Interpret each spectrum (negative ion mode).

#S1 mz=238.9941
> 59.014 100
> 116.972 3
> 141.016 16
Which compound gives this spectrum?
Reads as salt cluster ion (C4H9O8PNa-). The spectrum may be mixed. It comes off at 7.8 min. Collision energy 35.

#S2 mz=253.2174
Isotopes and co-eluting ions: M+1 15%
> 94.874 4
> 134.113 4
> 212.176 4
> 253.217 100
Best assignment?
The ion is C16H29O2-. It comes off at 7.7 min. Collision energy 35.

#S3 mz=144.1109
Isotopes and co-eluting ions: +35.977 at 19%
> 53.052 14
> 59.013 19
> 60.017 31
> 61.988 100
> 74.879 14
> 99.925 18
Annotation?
The ion is C8H15O2-. The selected precursor is its M+1 isotope peak. It comes off at 7.7 min. Collision energy 35.

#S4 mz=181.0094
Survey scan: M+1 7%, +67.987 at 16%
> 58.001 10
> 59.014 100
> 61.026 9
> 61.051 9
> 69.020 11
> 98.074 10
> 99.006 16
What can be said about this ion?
Reads as salt cluster ion (C4H7O5Na2-). This scan alone may not settle the call. It comes off at 7.7 min. Collision energy 35.

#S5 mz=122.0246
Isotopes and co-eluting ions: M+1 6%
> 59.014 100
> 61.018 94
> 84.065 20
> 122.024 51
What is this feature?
The ion is C6H4NO2-. This scan alone may not settle the call. It comes off at 7.7 min. Collision energy 35.

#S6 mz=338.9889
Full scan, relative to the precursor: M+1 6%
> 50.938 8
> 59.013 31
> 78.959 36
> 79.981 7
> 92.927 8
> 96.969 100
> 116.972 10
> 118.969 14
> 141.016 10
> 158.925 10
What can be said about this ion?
C6H13O12P2-; most likely C6H14O12P2 as [M-H]-. No structure assigned. Class: Organooxygen compounds. It comes off at 7.7 min. Collision energy 35.
Annotated peaks: m/z 59.013 C2H3O2-; m/z 78.959 O3P-; m/z 96.969 H2O4P-
Structure candidates for C6H14O12P2 [M-H]-, most likely first: 1,6-di-O-phosphono-fructose, O=C(COP(=O)(O)O)C(O)C(O)C(O)COP(=O)(O)O, p=0.23; Fosfructose, O=P(O)(O)OCC1OC(O)(COP(=O)(O)O)C(O)C1O, p=0.11; Glucose-1,6-diphosphate, O=P(O)(O)OCC1OC(OP(=O)(O)O)C(O)C(O)C1O, p=0.09; Fructose 2,6-bisphosphate, O=P(O)(O)OCC1OC(CO)(OP(=O)(O)O)C(O)C1O, p=0.05; something else, p=0.52

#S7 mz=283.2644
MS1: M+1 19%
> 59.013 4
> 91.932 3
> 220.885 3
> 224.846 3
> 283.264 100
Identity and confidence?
C18H35O2-; most likely C18H36O2 as [M-H]-. No structure assigned. It comes off at 7.7 min. Collision energy 35.

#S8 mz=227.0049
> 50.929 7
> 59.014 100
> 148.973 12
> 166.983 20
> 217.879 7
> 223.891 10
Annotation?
Ranked ion formulas (unconfirmed): C6H11O5S2- (68% of fragment height). The first would be C6H12O5S2 as [M-H]-. If C6H11O5S2-: peaks explained: 166.983 C4H7O3S2-, 148.973 C4H5O2S2-, 59.014 C2H3O2-. The spectrum may be mixed. It comes off at 7.7 min. Collision energy 35.

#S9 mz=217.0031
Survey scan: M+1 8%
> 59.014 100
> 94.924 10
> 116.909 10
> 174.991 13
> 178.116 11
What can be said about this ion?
Mass differences fit C2H2O to 174.991. It comes off at 7.6 min. Collision energy 35.

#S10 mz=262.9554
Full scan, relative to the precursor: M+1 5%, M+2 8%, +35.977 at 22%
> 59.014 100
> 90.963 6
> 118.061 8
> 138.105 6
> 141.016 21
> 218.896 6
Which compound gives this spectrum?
Reads as salt cluster ion (C4H4O6ClF3Na-). This scan alone may not settle the call. It comes off at 7.7 min. Collision energy 35.

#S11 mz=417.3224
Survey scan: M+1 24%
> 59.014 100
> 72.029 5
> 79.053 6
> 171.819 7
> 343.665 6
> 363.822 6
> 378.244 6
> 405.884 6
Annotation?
Ion formula probably C23H45O6-. It comes off at 7.7 min. Collision energy 35.
Annotated peaks: m/z 59.014 C2H3O2-

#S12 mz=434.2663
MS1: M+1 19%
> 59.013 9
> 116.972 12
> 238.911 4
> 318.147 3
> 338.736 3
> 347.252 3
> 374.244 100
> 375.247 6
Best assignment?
Ranked ion formulas (unconfirmed): C21H41NO6P- (50% of fragment height); C23H36N3O5- (50% of fragment height). Mass differences fit C2H4O2 to 374.244. It comes off at 7.7 min. Collision energy 35.

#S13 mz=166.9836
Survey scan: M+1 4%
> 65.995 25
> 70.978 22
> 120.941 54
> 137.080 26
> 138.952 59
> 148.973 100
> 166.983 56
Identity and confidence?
Reads as inorganic or metal-containing ion. This scan alone may not settle the call. It comes off at 7.7 min. Collision energy 35.

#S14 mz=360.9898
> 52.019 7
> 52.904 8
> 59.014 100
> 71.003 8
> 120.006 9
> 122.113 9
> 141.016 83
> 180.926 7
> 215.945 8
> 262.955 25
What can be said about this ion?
Reads as salt cluster ion (C6H13O11PNa3-). The spectrum may be mixed. It comes off at 7.6 min. Collision energy 35.

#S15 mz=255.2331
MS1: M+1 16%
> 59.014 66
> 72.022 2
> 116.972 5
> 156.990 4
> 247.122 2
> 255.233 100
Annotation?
C16H31O2-; most likely C16H32O2 as [M-H]-. No structure assigned. It comes off at 7.7 min. Collision energy 35.
Annotated peaks: m/z 59.014 C2H3O2-; m/z 255.233 C16H31O2- precursor
Structure candidates for C16H32O2 [M-H]-, most likely first: Palmitic acid, CCCCCCCCCCCCCCCC(=O)O, p=0.35; Tetradecyl acetate, CCCCCCCCCCCCCCOC(C)=O, p=0.11; something else, p=0.54

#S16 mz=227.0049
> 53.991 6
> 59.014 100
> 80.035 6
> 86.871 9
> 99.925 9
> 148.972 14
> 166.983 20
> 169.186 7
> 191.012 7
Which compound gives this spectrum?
No confident match or formula. The spectrum may be mixed. It comes off at 7.7 min. Collision energy 35.

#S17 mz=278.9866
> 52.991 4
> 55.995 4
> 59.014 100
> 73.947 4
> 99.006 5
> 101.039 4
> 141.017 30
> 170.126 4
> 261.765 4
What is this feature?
Reads as salt cluster ion (C4H10O9PNa2-). The spectrum may be mixed. It comes off at 7.6 min. Collision energy 35.

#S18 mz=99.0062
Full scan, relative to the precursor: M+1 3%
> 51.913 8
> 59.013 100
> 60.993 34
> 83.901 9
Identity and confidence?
Reads as salt cluster ion (C2H4O3Na-). This scan alone may not settle the call. It comes off at 7.7 min. Collision energy 35.

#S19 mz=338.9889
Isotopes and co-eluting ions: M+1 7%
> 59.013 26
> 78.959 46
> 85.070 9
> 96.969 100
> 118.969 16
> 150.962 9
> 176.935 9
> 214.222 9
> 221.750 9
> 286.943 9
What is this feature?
C6H13O12P2-; most likely C6H14O12P2 as [M-H]-. No structure assigned. Class: Organooxygen compounds. This scan alone may not settle the call. It comes off at 7.7 min. Collision energy 35.
Annotated peaks: m/z 59.013 C2H3O2-; m/z 78.959 O3P-; m/z 96.969 H2O4P-
Structure candidates for C6H14O12P2 [M-H]-, most likely first: 1,6-di-O-phosphono-fructose, O=C(COP(=O)(O)O)C(O)C(O)C(O)COP(=O)(O)O, p=0.16; Fructose 2,6-bisphosphate, O=P(O)(O)OCC1OC(CO)(OP(=O)(O)O)C(O)C1O, p=0.09; Fosfructose, O=P(O)(O)OCC1OC(O)(COP(=O)(O)O)C(O)C1O, p=0.08; Glucose-1,6-diphosphate, O=P(O)(O)OCC1OC(OP(=O)(O)O)C(O)C(O)C1O, p=0.08; O=C(C(CO)OP(=O)(O)O)C(O)C(O)COP(=O)(O)O, p=0.05; something else, p=0.54

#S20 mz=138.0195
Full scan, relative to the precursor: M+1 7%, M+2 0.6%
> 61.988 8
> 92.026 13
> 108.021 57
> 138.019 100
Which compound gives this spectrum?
The ion is C6H4NO3-. It comes off at 7.7 min. Collision energy 35.

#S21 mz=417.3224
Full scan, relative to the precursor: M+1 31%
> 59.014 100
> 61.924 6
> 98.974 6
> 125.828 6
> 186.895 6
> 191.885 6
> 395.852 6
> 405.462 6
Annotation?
Ion formula probably C23H45O6-. It comes off at 7.7 min. Collision energy 35.
Annotated peaks: m/z 59.014 C2H3O2-

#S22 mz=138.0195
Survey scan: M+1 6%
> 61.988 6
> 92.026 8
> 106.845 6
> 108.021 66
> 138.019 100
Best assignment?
C6H4NO3-; most likely C6H5NO3 as [M-H]-. No structure assigned. It comes off at 7.8 min. Collision energy 35.

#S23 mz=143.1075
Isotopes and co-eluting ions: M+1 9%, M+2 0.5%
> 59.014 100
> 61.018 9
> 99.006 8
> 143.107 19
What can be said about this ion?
C8H15O2-; most likely C8H16O2 as [M-H]-. No structure assigned. It comes off at 7.7 min. Collision energy 35.
Annotated peaks: m/z 59.014 C2H3O2-; m/z 143.107 C8H15O2- precursor
Structure candidates for C8H16O2 [M-H]-, most likely first: octanoate, CCCCCCCC(=O)O, p=0.27; Hexyl acetate, CCCCCCOC(C)=O, p=0.06; something else, p=0.67

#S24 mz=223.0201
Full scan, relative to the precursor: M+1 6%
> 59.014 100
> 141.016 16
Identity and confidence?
Reads as salt cluster ion (C6H9O6Na2-). This scan alone may not settle the call. It comes off at 7.7 min. Collision energy 35.

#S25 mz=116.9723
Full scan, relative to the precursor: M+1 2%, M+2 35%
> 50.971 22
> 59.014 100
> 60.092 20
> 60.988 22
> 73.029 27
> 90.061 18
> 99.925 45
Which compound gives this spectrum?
Unknown. It comes off at 7.6 min. Collision energy 35.

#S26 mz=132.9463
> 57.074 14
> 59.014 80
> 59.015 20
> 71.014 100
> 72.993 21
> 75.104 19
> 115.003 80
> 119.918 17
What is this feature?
No annotation. The spectrum may be mixed. It comes off at 7.7 min. Collision energy 35.

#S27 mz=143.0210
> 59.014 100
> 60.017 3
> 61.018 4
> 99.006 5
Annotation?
Ion formula probably C3H3N4O3-. The spectrum may be mixed. It comes off at 7.7 min. Collision energy 35.

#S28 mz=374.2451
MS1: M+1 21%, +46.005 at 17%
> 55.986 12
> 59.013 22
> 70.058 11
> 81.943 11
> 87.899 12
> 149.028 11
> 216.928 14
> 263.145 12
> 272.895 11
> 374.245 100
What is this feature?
Ion formula probably C21H32N3O3-. Another ion of the same compound would help confirm this. It comes off at 7.7 min. Collision energy 35.

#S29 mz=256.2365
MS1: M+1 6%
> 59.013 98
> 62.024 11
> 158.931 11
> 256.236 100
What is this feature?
C16H31O2-; most likely C16H32O2 as [M-H]-. No structure assigned. The selected precursor is its M+1 isotope peak. It comes off at 7.6 min. Collision energy 35.

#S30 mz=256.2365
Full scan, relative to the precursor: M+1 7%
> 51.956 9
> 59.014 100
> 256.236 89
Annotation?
C16H31O2-; most likely C16H32O2 as [M-H]-. No structure assigned. The selected precursor is its M+1 isotope peak. It comes off at 7.7 min. Collision energy 35.

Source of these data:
Source: Vibrio cholerae
Acquired on: Thermo Fusion Orbitrap
Sample metadata: method: hilic neg; material: bacterial cells; strain: N16961 background; sample source: Bacterial origin; factor: mutanat
Title: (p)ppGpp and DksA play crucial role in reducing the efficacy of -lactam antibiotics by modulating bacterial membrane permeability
